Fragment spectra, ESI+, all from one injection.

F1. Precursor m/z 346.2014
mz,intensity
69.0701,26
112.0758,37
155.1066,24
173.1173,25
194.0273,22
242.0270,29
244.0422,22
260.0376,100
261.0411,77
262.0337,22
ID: Small ions: 173.1173 C9H17O3+, 155.1066 C9H15O2+, 112.0758 C6H10NO+, 69.0701 C5H9+. Formula: undetermined. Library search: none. tR 3.7 min.

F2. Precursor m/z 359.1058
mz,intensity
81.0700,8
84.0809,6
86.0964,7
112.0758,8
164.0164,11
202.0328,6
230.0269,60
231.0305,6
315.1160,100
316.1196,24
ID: Precursor loses CO2 to 315.1160. Formula candidates: C18H19N2O4S+ 0.68; C12H20N2NaO9+ 0.12. Top candidate: [M+H]+ of C18H18N2O4S. If C18H19N2O4S+: assigned ions: 315.1160 C17H19N2O2S+, 230.0269 C12H8NO2S+, 202.0328 C11H8NOS+, 164.0164 C8H6NOS+, 112.0758 C6H10NO+, 86.0964 C5H12N+, 84.0809 C5H10N+, 81.0700 C6H9+. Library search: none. tR 3.7 min.

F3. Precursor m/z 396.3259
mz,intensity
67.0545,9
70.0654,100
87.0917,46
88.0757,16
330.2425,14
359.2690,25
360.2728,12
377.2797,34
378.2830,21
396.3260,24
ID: Ion formula probably C27H42NO+. Some main peaks are unassigned, so the spectrum may be mixed. tR 3.9 min.

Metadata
Organism or sample type: Homo sapiens
Acquired on: Q Exactive
Study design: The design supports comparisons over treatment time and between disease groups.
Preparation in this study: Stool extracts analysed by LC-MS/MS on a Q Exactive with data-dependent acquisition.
Sample metadata: time: week 14; clinical group: ulcerative colitis; material: feces
Title: Untargeted Metabolomics Samples UCSD
Accession: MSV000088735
